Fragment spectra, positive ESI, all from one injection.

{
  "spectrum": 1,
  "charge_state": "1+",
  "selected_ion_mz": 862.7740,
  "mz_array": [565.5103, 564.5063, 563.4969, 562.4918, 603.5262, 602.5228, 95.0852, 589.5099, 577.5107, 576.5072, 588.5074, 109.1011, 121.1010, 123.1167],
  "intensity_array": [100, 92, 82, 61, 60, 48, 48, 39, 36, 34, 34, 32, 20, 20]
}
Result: Best ion formula, uncertain: C54H102NO6+. The selected precursor is its M+2 isotope peak. Retention 1639 s.

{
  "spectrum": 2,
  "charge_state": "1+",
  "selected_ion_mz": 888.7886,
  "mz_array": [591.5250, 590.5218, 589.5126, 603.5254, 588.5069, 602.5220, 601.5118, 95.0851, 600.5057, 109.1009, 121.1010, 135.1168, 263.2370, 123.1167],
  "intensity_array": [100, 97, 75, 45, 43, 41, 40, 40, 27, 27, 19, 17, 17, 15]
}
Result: Composition C56H104NO6+; not identified further. The selected precursor is its M+2 isotope peak. Retention 1640 s.

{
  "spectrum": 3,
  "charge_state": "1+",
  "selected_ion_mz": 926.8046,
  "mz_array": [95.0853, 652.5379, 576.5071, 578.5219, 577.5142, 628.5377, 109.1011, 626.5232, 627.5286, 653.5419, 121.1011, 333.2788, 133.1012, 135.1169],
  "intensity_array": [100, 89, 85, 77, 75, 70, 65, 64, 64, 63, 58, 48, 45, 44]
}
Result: Best ion formula, uncertain: C59H106NO6+. Retention 1640 s.

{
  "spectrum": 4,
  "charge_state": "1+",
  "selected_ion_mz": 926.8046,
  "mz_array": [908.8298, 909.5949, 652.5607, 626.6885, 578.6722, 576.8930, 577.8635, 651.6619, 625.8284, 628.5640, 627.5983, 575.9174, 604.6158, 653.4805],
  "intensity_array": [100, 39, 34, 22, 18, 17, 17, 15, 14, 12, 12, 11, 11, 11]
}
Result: Best ion formula, uncertain: C59H106NO6+. The selected precursor is its M+2 isotope peak. Retention 1641 s.

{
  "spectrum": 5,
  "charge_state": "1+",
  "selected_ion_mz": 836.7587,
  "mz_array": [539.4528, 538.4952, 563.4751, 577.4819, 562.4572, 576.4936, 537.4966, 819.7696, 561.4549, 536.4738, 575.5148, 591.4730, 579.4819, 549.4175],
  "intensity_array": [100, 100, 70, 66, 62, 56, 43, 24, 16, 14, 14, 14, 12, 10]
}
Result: Best ion formula, uncertain: C52H100NO6+. The selected precursor is its M+2 isotope peak. (p = 0.83). Retention 1641 s.

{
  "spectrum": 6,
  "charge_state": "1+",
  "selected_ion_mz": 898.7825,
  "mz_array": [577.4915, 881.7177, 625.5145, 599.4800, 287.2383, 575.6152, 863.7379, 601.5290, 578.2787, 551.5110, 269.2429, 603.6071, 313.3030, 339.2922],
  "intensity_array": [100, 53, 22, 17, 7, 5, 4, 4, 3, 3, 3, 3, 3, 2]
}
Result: Composition C57H104NO6+; not identified further. This scan alone may not settle the call. Much of the strong signal is not assigned to this ion. Retention 1645 s.

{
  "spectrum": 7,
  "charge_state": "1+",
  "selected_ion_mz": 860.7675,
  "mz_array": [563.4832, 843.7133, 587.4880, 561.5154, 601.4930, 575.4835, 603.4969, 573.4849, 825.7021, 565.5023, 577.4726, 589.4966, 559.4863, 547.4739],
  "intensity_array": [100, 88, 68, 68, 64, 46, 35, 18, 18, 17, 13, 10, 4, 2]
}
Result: Best ion formula, uncertain: C54H102NO6+. Much of the strong signal is not assigned to this ion. Retention 1645 s.

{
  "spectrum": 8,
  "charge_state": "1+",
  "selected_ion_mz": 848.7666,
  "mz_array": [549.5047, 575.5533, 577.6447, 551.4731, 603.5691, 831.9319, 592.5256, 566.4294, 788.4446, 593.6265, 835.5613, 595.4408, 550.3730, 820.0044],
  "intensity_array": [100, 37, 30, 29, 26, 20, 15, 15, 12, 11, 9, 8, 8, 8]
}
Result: Best ion formula, uncertain: C53H102NO6+. Retention 1645 s.

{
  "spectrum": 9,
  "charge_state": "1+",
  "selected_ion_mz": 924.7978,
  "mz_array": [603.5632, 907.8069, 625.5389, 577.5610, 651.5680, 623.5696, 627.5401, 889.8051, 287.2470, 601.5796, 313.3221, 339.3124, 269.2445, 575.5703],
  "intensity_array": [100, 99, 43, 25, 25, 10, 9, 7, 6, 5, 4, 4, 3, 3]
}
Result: Composition C59H106NO6+; not identified further. This scan alone may not settle the call. Retention 1647 s.

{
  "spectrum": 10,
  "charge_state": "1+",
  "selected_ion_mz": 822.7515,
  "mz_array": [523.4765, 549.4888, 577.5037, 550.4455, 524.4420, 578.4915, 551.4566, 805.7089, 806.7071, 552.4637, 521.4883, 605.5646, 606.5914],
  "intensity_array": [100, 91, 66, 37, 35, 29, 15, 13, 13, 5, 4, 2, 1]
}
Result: Composition C51H100NO6+; not identified further. (p = 1.00). Retention 1647 s.
Peak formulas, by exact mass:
  m/z 549.4888 C35H65O4+
  m/z 552.4637 C33H62NO5+
  m/z 577.5037 C36H67NO4+•
  m/z 578.4915 C36H66O5+•

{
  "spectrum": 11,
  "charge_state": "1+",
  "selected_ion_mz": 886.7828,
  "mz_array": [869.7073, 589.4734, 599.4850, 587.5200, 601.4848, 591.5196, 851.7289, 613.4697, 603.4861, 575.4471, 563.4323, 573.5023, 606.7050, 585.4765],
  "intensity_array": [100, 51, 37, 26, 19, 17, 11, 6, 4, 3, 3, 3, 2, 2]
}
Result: Best ion formula, uncertain: C56H104NO6+. This scan alone may not settle the call. Retention 1647 s.

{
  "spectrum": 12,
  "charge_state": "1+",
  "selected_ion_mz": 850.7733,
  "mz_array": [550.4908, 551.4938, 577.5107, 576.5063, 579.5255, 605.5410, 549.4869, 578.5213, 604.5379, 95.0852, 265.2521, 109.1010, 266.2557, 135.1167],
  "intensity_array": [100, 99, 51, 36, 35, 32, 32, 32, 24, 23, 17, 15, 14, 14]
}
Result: Best ion formula, uncertain: C53H102NO6+. The selected precursor is its M+2 isotope peak. Retention 1647 s.

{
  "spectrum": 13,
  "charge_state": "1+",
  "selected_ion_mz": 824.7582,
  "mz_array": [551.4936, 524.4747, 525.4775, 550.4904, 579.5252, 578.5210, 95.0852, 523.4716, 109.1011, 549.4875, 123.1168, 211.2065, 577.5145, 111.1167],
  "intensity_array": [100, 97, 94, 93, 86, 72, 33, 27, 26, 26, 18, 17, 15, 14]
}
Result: Best ion formula, uncertain: C51H100NO6+. The selected precursor is its M+2 isotope peak. Retention 1648 s.

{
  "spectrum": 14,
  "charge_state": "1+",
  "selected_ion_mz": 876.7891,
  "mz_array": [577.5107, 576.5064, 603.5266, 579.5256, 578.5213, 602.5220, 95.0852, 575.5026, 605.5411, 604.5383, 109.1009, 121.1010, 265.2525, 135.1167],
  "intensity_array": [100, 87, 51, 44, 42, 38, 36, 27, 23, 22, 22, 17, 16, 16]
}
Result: Composition C55H104NO6+; not identified further. The selected precursor is its M+2 isotope peak. Retention 1649 s.

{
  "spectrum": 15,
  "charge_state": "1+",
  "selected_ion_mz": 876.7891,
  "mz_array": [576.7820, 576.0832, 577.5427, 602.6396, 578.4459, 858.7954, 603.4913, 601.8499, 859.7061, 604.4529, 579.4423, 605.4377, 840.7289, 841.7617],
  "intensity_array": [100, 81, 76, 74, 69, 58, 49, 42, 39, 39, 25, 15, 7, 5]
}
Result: Best ion formula, uncertain: C55H104NO6+. The selected precursor is its M+2 isotope peak. Retention 1649 s.

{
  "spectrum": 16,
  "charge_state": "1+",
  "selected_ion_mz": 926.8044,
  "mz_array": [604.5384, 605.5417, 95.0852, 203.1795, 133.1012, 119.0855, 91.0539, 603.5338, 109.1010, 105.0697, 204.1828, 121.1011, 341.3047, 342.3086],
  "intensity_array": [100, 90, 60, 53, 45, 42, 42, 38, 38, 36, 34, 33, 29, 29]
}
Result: Best ion formula, uncertain: C59H106NO6+. The selected precursor is its M+2 isotope peak. (p = 0.84). Retention 1649 s.

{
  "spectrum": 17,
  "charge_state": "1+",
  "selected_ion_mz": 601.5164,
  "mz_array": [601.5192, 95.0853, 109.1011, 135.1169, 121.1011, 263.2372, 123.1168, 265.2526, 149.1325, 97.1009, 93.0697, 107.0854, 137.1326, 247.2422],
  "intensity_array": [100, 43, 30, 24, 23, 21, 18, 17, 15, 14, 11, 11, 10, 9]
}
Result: Likely formula C39H70O5 ([M+H-H2O]+, ion C39H69O4+). (p = 0.85). Retention 1652 s.
Peak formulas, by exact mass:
  m/z 93.0697 C7H9+
  m/z 95.0853 C7H11+
  m/z 97.1009 C7H13+
  m/z 107.0854 C8H11+
  m/z 109.1011 C8H13+
  m/z 121.1011 C9H13+
  m/z 123.1168 C9H15+
  m/z 135.1169 C10H15+
  m/z 137.1326 C10H17+
  m/z 149.1325 C11H17+
  m/z 247.2422 C18H31+
  m/z 263.2372 C18H31O+
  m/z 265.2526 C18H33O+
  m/z 601.5192 C39H69O4+ (precursor)

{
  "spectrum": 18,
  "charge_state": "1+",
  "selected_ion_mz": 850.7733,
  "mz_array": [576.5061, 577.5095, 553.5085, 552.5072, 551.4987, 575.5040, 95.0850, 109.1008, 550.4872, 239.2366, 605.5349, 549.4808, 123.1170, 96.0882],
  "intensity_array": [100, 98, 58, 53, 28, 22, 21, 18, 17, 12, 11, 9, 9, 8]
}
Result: Composition C53H102NO6+; not identified further. The selected precursor is its M+2 isotope peak. Retention 1655 s.

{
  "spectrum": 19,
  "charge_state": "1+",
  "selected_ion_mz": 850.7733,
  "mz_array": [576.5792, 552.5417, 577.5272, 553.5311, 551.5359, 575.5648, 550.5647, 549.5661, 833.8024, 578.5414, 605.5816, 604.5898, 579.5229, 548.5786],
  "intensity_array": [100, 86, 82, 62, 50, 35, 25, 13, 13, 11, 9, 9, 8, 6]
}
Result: Composition C53H102NO6+; not identified further. The selected precursor is its M+2 isotope peak. Retention 1655 s.

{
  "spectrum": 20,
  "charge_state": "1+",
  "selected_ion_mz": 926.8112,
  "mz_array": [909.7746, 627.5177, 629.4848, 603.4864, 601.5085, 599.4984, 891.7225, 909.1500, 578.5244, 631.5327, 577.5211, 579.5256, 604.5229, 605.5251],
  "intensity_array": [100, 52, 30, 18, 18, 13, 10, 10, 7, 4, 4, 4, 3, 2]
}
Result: Best ion formula, uncertain: C59H108NO6+. This scan alone may not settle the call. Retention 1657 s.

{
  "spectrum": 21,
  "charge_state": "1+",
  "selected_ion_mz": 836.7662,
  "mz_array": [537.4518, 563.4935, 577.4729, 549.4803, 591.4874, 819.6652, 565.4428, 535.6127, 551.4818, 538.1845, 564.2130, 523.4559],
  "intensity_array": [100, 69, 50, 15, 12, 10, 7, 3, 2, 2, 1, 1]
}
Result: Composition C52H102NO6+; not identified further. This scan alone may not settle the call. Retention 1660 s.

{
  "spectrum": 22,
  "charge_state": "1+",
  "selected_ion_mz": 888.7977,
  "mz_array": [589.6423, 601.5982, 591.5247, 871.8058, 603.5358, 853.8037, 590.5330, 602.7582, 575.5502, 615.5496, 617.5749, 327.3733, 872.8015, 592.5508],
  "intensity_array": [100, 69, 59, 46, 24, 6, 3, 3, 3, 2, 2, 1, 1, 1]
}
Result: Composition C56H106NO6+; not identified further. This scan alone may not settle the call. Retention 1662 s.

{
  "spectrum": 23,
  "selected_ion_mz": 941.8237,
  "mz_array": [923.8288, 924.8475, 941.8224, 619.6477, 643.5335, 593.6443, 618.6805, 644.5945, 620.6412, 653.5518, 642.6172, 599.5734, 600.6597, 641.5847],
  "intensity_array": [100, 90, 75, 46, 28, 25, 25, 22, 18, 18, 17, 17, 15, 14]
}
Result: Best ion formula, uncertain: C59H109N2O6+. Another ion of the same compound would help confirm this. Retention 1662 s.

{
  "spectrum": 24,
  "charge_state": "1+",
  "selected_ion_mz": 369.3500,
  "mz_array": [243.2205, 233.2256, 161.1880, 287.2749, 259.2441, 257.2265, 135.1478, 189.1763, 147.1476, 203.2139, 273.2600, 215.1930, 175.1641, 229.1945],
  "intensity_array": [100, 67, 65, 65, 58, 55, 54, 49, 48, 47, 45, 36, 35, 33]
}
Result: Composition C27H45+; not identified further. This scan alone may not settle the call. Much of the strong signal is not assigned to this ion. Retention 1662 s.

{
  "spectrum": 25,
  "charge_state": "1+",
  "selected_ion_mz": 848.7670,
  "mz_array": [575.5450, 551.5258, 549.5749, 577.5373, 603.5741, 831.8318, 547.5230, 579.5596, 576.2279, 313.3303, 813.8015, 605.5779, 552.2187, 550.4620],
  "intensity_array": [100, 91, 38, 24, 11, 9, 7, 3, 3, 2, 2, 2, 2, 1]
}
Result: Composition C53H102NO6+; not identified further. This scan alone may not settle the call. Retention 1664 s.

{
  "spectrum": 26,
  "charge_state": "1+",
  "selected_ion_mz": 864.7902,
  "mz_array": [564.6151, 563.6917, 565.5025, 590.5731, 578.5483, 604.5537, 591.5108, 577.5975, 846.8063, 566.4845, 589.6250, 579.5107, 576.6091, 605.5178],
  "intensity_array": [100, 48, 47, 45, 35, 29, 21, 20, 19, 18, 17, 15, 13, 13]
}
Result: Best ion formula, uncertain: C54H104NO6+. The selected precursor is its M+2 isotope peak. Retention 1664 s.

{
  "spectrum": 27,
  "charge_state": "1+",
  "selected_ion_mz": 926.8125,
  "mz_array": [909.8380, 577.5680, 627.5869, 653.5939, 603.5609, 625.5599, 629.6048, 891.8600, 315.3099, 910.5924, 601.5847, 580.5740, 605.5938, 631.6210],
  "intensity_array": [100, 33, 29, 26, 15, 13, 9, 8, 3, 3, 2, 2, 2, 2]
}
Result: Best ion formula, uncertain: C59H108NO6+. This scan alone may not settle the call. Retention 1665 s.

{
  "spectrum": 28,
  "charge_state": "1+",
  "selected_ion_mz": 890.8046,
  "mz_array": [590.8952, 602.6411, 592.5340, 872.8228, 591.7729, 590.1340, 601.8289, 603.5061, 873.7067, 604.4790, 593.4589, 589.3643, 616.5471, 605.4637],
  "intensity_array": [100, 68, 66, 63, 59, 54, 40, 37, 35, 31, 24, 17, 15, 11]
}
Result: Best ion formula, uncertain: C56H106NO6+. The selected precursor is its M+2 isotope peak. Retention 1666 s.

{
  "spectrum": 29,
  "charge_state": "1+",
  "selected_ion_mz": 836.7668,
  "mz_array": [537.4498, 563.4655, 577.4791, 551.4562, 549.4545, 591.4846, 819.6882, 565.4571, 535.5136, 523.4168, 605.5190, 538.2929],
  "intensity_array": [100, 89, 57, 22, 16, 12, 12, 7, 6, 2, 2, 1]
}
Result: Composition C52H102NO6+; not identified further. This scan alone may not settle the call. Much of the strong signal is not assigned to this ion. Retention 1668 s.

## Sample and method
Organism: Homo sapiens
Preparation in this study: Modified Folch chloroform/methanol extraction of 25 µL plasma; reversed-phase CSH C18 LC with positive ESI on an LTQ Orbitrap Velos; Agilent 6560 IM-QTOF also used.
Extract: modified Folch chloroform/methanol
Method: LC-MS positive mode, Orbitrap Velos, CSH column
Material: plasma
Project: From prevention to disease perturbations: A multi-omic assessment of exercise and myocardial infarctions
